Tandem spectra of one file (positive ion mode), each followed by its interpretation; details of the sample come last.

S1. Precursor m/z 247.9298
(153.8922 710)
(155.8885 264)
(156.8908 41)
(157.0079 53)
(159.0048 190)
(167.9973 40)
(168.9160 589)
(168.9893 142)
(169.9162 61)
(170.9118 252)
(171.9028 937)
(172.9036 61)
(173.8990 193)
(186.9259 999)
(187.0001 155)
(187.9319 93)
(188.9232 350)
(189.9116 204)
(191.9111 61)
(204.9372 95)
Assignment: Reads as inorganic or metal-containing ion. tR 12.0 min.

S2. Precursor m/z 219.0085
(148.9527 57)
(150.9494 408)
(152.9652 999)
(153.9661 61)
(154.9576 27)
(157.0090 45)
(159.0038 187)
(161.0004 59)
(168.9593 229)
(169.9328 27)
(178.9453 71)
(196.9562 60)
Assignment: Reads as inorganic or metal-containing ion. tR 11.3 min.

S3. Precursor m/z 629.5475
(253.1401 19) [C12H22NaO4+]
(347.2898 71) [C21H40NaO2+]
(358.2722 48)
(629.5465 999) [precursor]
Assignment: C39H74NaO4+; most likely C39H74O4 as [M+Na]+. No structure assigned. This ion alone may not settle the call. tR 10.4 min.

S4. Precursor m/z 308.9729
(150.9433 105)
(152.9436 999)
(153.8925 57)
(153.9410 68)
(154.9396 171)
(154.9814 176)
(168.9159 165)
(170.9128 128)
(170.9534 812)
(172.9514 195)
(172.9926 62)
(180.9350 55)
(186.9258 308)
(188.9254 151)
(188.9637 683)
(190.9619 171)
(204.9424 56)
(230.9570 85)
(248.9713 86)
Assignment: Reads as inorganic or metal-containing ion. tR 11.5 min.

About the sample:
Instrument: maXis
Method: LC-MS/MS, maXis Q-ToF, positive mode
Material: synthetic acyl ester mixture with fatty acid C19:0
Run type: standard
Data set: Synthetic mixtures of acyl esters
Keywords: acyl esters, lipid
